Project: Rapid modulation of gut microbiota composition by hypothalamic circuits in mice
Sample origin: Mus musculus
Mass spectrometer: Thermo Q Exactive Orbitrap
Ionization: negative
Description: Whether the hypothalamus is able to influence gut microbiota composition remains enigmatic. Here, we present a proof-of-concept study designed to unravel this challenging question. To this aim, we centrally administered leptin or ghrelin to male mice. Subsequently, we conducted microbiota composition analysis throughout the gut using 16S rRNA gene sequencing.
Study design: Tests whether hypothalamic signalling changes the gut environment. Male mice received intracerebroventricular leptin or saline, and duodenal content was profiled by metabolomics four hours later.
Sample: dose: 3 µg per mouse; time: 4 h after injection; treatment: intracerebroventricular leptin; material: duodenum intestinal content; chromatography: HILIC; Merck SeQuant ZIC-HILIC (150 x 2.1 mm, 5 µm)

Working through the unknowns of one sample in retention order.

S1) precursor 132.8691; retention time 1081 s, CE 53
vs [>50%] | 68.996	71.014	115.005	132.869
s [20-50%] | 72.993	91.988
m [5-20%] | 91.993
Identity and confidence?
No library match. No confident formula. The spectrum may be mixed.

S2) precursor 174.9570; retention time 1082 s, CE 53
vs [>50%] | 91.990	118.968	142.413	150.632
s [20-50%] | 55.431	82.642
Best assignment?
Reads as inorganic or metal-containing ion. This scan alone may not settle the call. Confidence 0.78.

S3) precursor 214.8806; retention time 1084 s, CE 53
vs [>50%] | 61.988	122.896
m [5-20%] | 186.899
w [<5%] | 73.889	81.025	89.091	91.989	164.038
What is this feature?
Reads as inorganic or metal-containing ion. Confidence 0.80.

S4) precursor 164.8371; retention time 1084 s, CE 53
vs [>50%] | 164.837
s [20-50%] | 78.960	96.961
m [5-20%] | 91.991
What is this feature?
Reads as inorganic or metal-containing ion. This scan alone may not settle the call. Confidence 0.78.

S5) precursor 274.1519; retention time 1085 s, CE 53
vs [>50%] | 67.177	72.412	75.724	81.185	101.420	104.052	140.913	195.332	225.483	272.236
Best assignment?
Tentative composition C10H20N5O4-. This scan alone may not settle the call. Some main peaks are unassigned, so the spectrum may be mixed.

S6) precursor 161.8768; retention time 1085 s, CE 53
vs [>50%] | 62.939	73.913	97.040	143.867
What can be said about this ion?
Reads as inorganic or metal-containing ion. Confidence 0.65.

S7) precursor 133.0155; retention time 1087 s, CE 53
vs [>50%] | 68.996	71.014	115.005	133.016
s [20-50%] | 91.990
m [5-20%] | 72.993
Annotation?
Tentative composition C5HN4O-. This scan alone may not settle the call.

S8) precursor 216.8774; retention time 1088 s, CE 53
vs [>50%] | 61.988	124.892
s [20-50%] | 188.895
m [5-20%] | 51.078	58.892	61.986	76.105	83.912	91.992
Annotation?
Reads as inorganic or metal-containing ion. This scan alone may not settle the call. Confidence 0.78.
